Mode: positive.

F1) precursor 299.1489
281.175 <1000> / 267.123 <173> = C14H19O5+ (loss of CH4O) / 263.164 <386> / 249.149 <293> / 239.092 <139> = C12H15O5+ (loss of C3H8O) / 231.138 <425> / 221.118 <180> = C13H17O3+ (loss of C2H6O3) / 207.102 <141> = C12H15O3+ (loss of C3H8O3) / 203.143 <134> = C14H19O+ (loss of CH4O5) / 203.107 <130> = C13H15O2+ (loss of C2H8O4) / 193.086 <152> = C11H13O3+ / 189.127 <190> = C13H17O+ / 189.091 <131> = C12H13O2+ / 155.107 <718> = C9H15O2+ / 149.096 <181> = C10H13O+ / 137.096 <540> = C9H13O+ / 135.117 <162> = C10H15+ / 133.101 <150> = C10H13+ / 129.055 <810> = C6H9O3+ / 113.096 <215> = C7H13O+ / 101.060 <132> = C5H9O2+ / 97.065 <164> = C6H9O+
Annotation?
Tentative composition C15H23O6+. RT 888 s.

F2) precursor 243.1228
225.149 <564> / 225.113 <202> / 215.107 <249> / 211.097 <504> = C11H15O4+ (loss of CH4O) / 207.138 <320> / 197.132 <187> / 197.117 <798> = C11H17O3+ (loss of CH2O2) / 193.086 <289> = C11H13O3+ (loss of CH6O2) / 183.117 <172> / 183.102 <521> = C10H15O3+ (loss of C2H4O2) / 179.107 <196> = C11H15O2+ (loss of CH2O2 + H2O) / 179.070 <463> = C10H11O3+ (loss of C2H8O2) / 169.122 <409> = C10H17O2+ (loss of C2H2O3) / 169.086 <185> = C9H13O3+ (loss of C3H6O2) / 165.091 <559> = C10H13O2+ (loss of C2H6O3) / 151.075 <1000> = C9H11O2+ (loss of C3H8O3) / 137.096 <316> = C9H13O+ / 137.060 <319> = C8H9O2+ / 123.081 <486> = C8H11O+ / 109.101 <195> = C8H13+ / 109.065 <390> = C7H9O+ / 105.070 <222> = C8H9+
Identity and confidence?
C12H19O5+; most likely C12H18O5 as [M+H]+. No structure assigned. RT 899 s.

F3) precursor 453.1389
453.136 <621> = precursor / 435.333 <737> / 435.168 <1000> / 435.129 <789> = C21H23O10+ (loss of H2O) / 421.156 <414> / 417.154 <872> / 417.119 <461> = C21H21O9+ (loss of 2 H2O) / 407.134 <518> = C20H23O9+ (loss of CH2O2) / 399.144 <543> / 389.159 <749> / 389.122 <612> = C20H21O8+ (loss of CH2O2 + H2O) / 375.143 <571> = C20H23O7+ (loss of CH2O4) / 371.149 <708> / 361.126 <469> / 357.132 <543> / 357.095 <497> / 343.117 <496> / 329.138 <581> = C19H21O5+ / 329.102 <511> = C18H17O6+ / 255.101 <468> = C16H15O3+ / 127.039 <434> = C6H7O3+ / 114.091 <442>
Annotation?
C21H25O11+; most likely C21H24O11 as [M+H]+. No structure assigned. RT 751 s.

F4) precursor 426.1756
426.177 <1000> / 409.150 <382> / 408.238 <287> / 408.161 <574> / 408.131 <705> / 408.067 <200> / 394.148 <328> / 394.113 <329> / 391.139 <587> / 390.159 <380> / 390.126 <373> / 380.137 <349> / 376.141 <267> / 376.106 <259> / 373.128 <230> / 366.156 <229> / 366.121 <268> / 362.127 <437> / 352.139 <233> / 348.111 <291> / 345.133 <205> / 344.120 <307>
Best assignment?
Neutral losses: NH3 to 409.150, H2O + NH3 to 391.139. No confident formula. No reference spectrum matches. RT 703 s.

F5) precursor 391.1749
391.174 <1000> = precursor / 373.203 <203> / 373.164 <593> / 373.128 <256> / 359.148 <282> = C20H23O6+ (loss of CH4O) / 355.154 <239> = C21H23O5+ (loss of 2 H2O) / 345.169 <467> = C20H25O5+ (loss of CH2O2) / 345.134 <225> = C19H21O6+ (loss of C2H6O) / 341.139 <273> = C20H21O5+ (loss of CH6O2) / 331.153 <359> / 331.117 <217> / 327.159 <494> = C20H23O4+ (loss of CH2O2 + H2O) / 313.143 <465> = C19H21O4+ (loss of C2H6O3) / 313.107 <223> = C18H17O5+ (loss of C3H10O2) / 299.164 <201> = C19H23O3+ (loss of C2H4O4) / 299.128 <316> = C18H19O4+ (loss of C3H8O3) / 285.149 <357> = C18H21O3+ / 271.133 <354> = C17H19O3+ / 267.138 <382> = C18H19O2+ / 253.122 <244> = C17H17O2+ / 239.107 <228> = C16H15O2+ / 149.023 <548> = C8H5O3+
Identity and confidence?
C21H27O7+; most likely C21H26O7 as [M+H]+. No structure assigned. RT 920 s.

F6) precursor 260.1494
243.159 <79> / 228.131 <33> / 225.149 <43> / 225.112 <462> = C12H17O4+ (loss of H2O + NH3) / 216.905 <51> / 211.133 <1000> / 211.096 <129> = C11H15O4+ (loss of CH7NO) / 197.117 <36> / 193.122 <257> / 193.086 <72> = C11H13O3+ (loss of CH9NO2) / 183.102 <34> / 179.143 <49> / 175.112 <53> / 165.091 <849> = C10H13O2+ (loss of C2H9NO3) / 151.112 <305> = C10H15O+ / 147.117 <43> = C11H15+ / 137.096 <44> = C9H13O+ / 133.101 <63> = C10H13+ / 129.055 <76> = C6H9O3+ / 115.039 <182> = C5H7O3+ / 97.101 <34> / 87.044 <60> = C4H7O2+
Annotation?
Composition C12H22NO5+; not identified further. RT 926 s.

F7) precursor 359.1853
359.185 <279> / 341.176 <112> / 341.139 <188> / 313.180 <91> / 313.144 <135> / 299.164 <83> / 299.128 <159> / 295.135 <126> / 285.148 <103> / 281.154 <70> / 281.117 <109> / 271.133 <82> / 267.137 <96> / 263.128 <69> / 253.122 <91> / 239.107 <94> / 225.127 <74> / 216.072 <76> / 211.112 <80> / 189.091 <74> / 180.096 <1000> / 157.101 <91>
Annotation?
Composition C21H27O5+; not identified further. RT 891 s.

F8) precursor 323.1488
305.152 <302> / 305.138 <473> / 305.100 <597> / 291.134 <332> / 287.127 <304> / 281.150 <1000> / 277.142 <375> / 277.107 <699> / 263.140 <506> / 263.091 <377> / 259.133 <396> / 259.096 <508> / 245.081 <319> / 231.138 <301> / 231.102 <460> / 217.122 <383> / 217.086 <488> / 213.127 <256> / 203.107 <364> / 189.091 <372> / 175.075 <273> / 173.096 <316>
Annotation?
Neutral losses: H2O to 305.138, 2 H2O to 287.127, C2H6O to 277.107, CH2O2 + H2O to 259.133. No confident formula. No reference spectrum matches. RT 706 s.

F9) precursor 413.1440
395.135 <664> = C19H23O9+ (loss of H2O) / 377.122 <796> = C19H21O8+ (loss of 2 H2O) / 367.138 <399> = C18H23O8+ (loss of CH2O2) / 363.106 <341> / 359.112 <358> = C19H19O7+ (loss of 3 H2O) / 349.127 <1000> / 349.091 <445> = C17H17O8+ (loss of C2H8O2) / 335.112 <492> = C17H19O7+ (loss of C2H6O3) / 331.117 <746> = C18H19O6+ (loss of CH6O4) / 321.095 <351> / 317.102 <561> = C17H17O6+ (loss of C2H8O4) / 303.122 <618> = C17H19O5+ / 289.108 <470> = C16H17O5+ / 285.112 <343> = C17H17O4+ / 273.112 <327> = C16H17O4+ / 271.096 <426> = C16H15O4+ / 257.117 <315> = C16H17O3+ / 247.097 <397> = C14H15O4+ / 245.117 <344> = C15H17O3+ / 243.102 <439> = C15H15O3+ / 231.102 <364> = C14H15O3+ / 215.769 <429>
Annotation?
C19H25O10+; most likely C19H24O10 as [M+H]+. No structure assigned. RT 672 s.

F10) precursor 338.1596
338.159 <1000> = precursor / 321.131 <96> / 320.149 <680> = C17H22NO5+ (loss of H2O) / 320.113 <382> / 306.133 <182> = C16H20NO5+ (loss of CH4O) / 306.097 <262> / 302.140 <69> = C17H20NO4+ (loss of 2 H2O) / 292.154 <98> = C16H22NO4+ (loss of CH2O2) / 292.116 <156> / 288.123 <168> = C16H18NO4+ (loss of CH6O2) / 288.086 <110> / 278.136 <94> / 278.101 <140> / 270.206 <107> / 260.128 <364> = C15H18NO3+ (loss of C2H6O3) / 260.090 <133> / 246.111 <143> / 232.095 <112> / 218.080 <86> = C12H12NO3+ / 216.261 <96> / 173.096 <71> = C12H13O+ / 88.039 <75> = C3H6NO2+
What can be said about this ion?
Tentative composition C17H24NO6+. RT 729 s.

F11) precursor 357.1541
339.143 <823> = C17H23O7+ (loss of H2O) / 321.152 <729> / 321.133 <944> = C17H21O6+ (loss of 2 H2O) / 311.111 <588> / 307.117 <663> / 293.138 <893> = C16H21O5+ (loss of CH2O2 + H2O) / 293.101 <753> / 289.107 <598> = C16H17O5+ (loss of CH8O3) / 279.122 <829> = C15H19O5+ (loss of C2H6O3) / 279.087 <859> = C14H15O6+ (loss of C3H10O2) / 275.128 <752> = C16H19O4+ (loss of CH6O4) / 265.107 <807> = C14H17O5+ (loss of C3H8O3) / 261.112 <1000> = C15H17O4+ (loss of C2H8O4) / 251.091 <585> = C13H15O5+ / 247.096 <753> = C14H15O4+ / 233.117 <781> = C14H17O3+ / 233.081 <899> / 219.102 <810> = C13H15O3+ / 201.091 <604> / 191.070 <584> = C11H11O3+ / 177.091 <696> = C11H13O2+ / 163.075 <580> = C10H11O2+
Annotation?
C17H25O8+; most likely C17H24O8 as [M+H]+. No structure assigned. RT 766 s.

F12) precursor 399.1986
349.128 <88> / 339.143 <69> / 321.133 <100> / 307.117 <79> / 303.123 <83> / 293.138 <55> = C16H21O5+ / 289.107 <93> / 275.128 <54> = C16H19O4+ / 275.092 <57> / 261.112 <54> = C15H17O4+ / 257.081 <55> / 247.096 <77> / 233.117 <65> / 229.086 <59> / 219.102 <60> = C13H15O3+ / 215.937 <102> / 215.107 <85> = C14H15O2+ / 211.094 <1000> = C9H16NaO4+ / 205.086 <59> = C12H13O3+ / 201.091 <75> = C13H13O2+ / 189.091 <71> = C12H13O2+ / 173.096 <57> = C12H13O+
Identity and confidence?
Tentative composition C18H32NaO8+. Another ion of the same compound would help confirm this. RT 932 s.

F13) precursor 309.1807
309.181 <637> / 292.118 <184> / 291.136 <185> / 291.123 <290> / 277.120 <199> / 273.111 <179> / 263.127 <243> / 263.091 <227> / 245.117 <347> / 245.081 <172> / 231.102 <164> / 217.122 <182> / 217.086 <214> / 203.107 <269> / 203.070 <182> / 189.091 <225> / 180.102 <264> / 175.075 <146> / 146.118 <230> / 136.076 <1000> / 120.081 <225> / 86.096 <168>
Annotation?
Reads as calcium adduct ion (CaC10H29N4O4+). RT 676 s.

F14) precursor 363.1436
345.134 <1000> = C19H21O6+ (loss of H2O) / 345.095 <604> / 331.131 <529> / 327.121 <375> / 317.136 <820> / 317.101 <461> / 299.128 <878> = C18H19O4+ (loss of CH2O2 + H2O) / 299.089 <342> / 285.110 <341> / 281.118 <280> = C18H17O3+ (loss of CH6O4) / 271.132 <523> = C17H19O3+ (loss of C2H4O4) / 271.096 <358> / 257.117 <483> = C16H17O3+ / 255.138 <339> = C17H19O2+ / 253.121 <325> / 243.102 <341> = C15H15O3+ / 239.106 <310> / 229.122 <383> = C15H17O2+ / 215.107 <351> = C14H15O2+ / 213.091 <313> = C14H13O2+ / 201.091 <279> = C13H13O2+ / 199.112 <309> = C14H15O+
Annotation?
C19H23O7+; most likely C19H22O7 as [M+H]+. No structure assigned. RT 694 s.

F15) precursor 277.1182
277.119 <426> = precursor / 259.131 <77> / 259.109 <184> / 259.096 <55> / 245.092 <170> = C13H13N2O3+ (loss of CH4O) / 245.056 <290> / 235.169 <149> / 235.108 <228> = C12H15N2O3+ (loss of C2H2O) / 232.133 <554> / 231.138 <70> / 231.102 <122> / 224.100 <62> / 217.097 <611> = C12H13N2O2+ (loss of C2H4O2) / 217.086 <94> = C13H13O3+ (loss of CH4N2O) / 204.138 <216> / 203.107 <69> = C13H15O2+ (loss of CH2N2O2) / 190.123 <139> = C12H16NO+ (loss of C2HNO3) / 189.091 <72> = C12H13O2+ (loss of C2H4N2O2) / 175.087 <370> = C10H11N2O+ / 161.096 <61> = C11H13O+ / 158.060 <89> = C10H8NO+ / 157.076 <1000> = C10H9N2+
What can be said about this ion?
C14H17N2O4+; most likely C14H16N2O4 as [M+H]+. No structure assigned. RT 705 s.

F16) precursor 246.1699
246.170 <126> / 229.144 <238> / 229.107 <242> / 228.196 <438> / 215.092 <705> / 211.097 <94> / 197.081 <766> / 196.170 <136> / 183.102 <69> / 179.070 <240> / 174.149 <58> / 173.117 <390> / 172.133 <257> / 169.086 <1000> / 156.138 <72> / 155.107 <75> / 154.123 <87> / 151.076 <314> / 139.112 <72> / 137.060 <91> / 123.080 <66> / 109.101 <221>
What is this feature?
Composition C12H24NO4+; not identified further. RT 700 s.

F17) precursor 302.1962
287.051 <1000> / 285.133 <138> / 267.159 <548> = C15H23O4+ (loss of H2O + NH3) / 267.123 <161> / 253.143 <140> = C14H21O4+ (loss of CH7NO) / 253.107 <247> / 249.149 <281> = C15H21O3+ (loss of 2 H2O + NH3) / 235.133 <517> = C14H19O3+ (loss of CH9NO2) / 235.096 <125> / 231.138 <112> = C15H19O2+ (loss of H9NO3) / 225.112 <150> = C12H17O4+ (loss of C3H11NO) / 221.154 <123> = C14H21O2+ (loss of CH7NO3) / 221.081 <118> / 217.122 <143> = C14H17O2+ (loss of CH11NO3) / 207.138 <103> = C13H19O2+ (loss of C2H9NO3) / 207.102 <179> = C12H15O3+ (loss of C3H13NO2) / 193.086 <124> / 189.127 <123> = C13H17O+ / 175.076 <92> / 163.075 <92> = C10H11O2+ / 115.075 <155> = C6H11O2+ / 109.065 <194> = C7H9O+
Identity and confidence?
C15H28NO5+; most likely C15H24O5 as [M+NH4]+. No structure assigned. RT 937 s.

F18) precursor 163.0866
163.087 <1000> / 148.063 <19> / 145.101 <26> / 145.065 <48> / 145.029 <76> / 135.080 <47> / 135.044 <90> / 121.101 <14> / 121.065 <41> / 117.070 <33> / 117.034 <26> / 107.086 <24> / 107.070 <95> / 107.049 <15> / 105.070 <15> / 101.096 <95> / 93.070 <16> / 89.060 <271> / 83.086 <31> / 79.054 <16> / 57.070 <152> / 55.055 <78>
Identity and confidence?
Tentative composition C9H11N2O+. RT 804 s.

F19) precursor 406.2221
406.222 <1000> = precursor / 388.213 <25> = C22H30NO5+ (loss of H2O) / 388.179 <59> / 388.142 <81> / 388.108 <34> / 374.172 <108> = C21H26O6+• / 374.126 <43> / 371.132 <23> / 370.128 <28> / 362.233 <392> = C21H32NO4+ (loss of CO2) / 360.146 <37> / 360.108 <21> / 353.123 <26> / 346.127 <24> / 342.137 <25> / 308.222 <178> = C18H30NO3+ (loss of C4H2O3) / 300.134 <25> / 216.769 <49> / 201.092 <21> = C13H13O2+ / 183.113 <27> / 86.096 <47> = C5H12N+ / 70.065 <27> = C4H8N+
What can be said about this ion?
Tentative composition C22H32NO6+. RT 690 s.

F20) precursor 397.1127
379.139 <970> / 379.102 <575> = C18H19O9+ (loss of H2O) / 365.132 <339> / 361.128 <840> / 361.092 <390> = C18H17O8+ (loss of 2 H2O) / 351.143 <445> / 351.107 <520> = C17H19O8+ (loss of CH2O2) / 343.117 <340> / 333.133 <1000> / 333.097 <488> = C17H17O7+ (loss of CH2O2 + H2O) / 319.116 <574> / 315.123 <629> / 305.101 <422> / 301.106 <548> / 287.128 <638> / 287.090 <336> / 273.112 <643> = C16H17O4+ / 259.096 <405> = C15H15O4+ / 255.102 <498> = C16H15O3+ / 231.102 <340> = C14H15O3+ / 227.107 <363> = C15H15O2+ / 215.874 <377>
Best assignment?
C18H21O10+; most likely C18H20O10 as [M+H]+. No structure assigned. RT 702 s.

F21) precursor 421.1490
405.158 <1000> / 405.118 <831> = C20H21O9+ (loss of CH4) / 387.144 <935> / 387.107 <354> = C20H19O8+ (loss of CH6O) / 377.160 <619> = C20H25O7+ (loss of CO2) / 377.121 <459> / 373.126 <363> / 359.149 <924> = C20H23O6+ (loss of CH2O3) / 359.112 <564> / 345.132 <660> / 345.096 <339> = C18H17O7+ (loss of C3H8O2) / 341.139 <563> = C20H21O5+ (loss of CH4O4) / 331.153 <408> / 331.115 <360> / 327.122 <515> = C19H19O5+ (loss of C2H6O4) / 317.138 <439> = C18H21O5+ / 313.142 <491> / 313.106 <367> / 299.127 <506> = C18H19O4+ / 285.113 <407> = C17H17O4+ / 271.097 <343> = C16H15O4+ / 239.107 <350> = C16H15O2+
What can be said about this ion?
Tentative composition C21H25O9+. RT 767 s.

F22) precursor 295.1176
295.116 <570> = precursor / 277.144 <186> / 277.120 <1000> / 277.106 <328> = C15H17O5+ (loss of H2O) / 263.104 <427> / 259.096 <291> = C15H15O4+ (loss of 2 H2O) / 249.112 <541> = C14H17O4+ (loss of CH2O2) / 249.077 <177> = C13H13O5+ (loss of C2H6O) / 245.093 <184> / 240.087 <191> / 235.097 <300> = C13H15O4+ (loss of C2H4O2) / 231.102 <543> = C14H15O3+ (loss of CH2O2 + H2O) / 217.086 <303> = C13H13O3+ (loss of C2H6O3) / 207.102 <195> = C12H15O3+ (loss of C3H4O3) / 203.107 <414> = C13H15O2+ (loss of C2H4O4) / 203.070 <195> = C12H11O3+ (loss of C3H8O3) / 189.091 <401> = C12H13O2+ / 180.102 <498> / 175.076 <267> = C11H11O2+ / 161.096 <283> = C11H13O+ / 147.080 <192> = C10H11O+ / 119.086 <180> = C9H11+
What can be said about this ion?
C15H19O6+; most likely C15H18O6 as [M+H]+. No structure assigned. RT 686 s.

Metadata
Source given for the study: environmental samples
Study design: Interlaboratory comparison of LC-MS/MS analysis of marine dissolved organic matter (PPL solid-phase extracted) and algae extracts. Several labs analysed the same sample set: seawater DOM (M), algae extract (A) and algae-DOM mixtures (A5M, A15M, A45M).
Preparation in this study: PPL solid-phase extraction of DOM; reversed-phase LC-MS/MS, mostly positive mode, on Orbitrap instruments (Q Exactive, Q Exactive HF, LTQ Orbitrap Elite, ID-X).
Extract: PPL solid-phase extraction
Material: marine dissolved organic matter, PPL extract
Method: laboratory 24
Project: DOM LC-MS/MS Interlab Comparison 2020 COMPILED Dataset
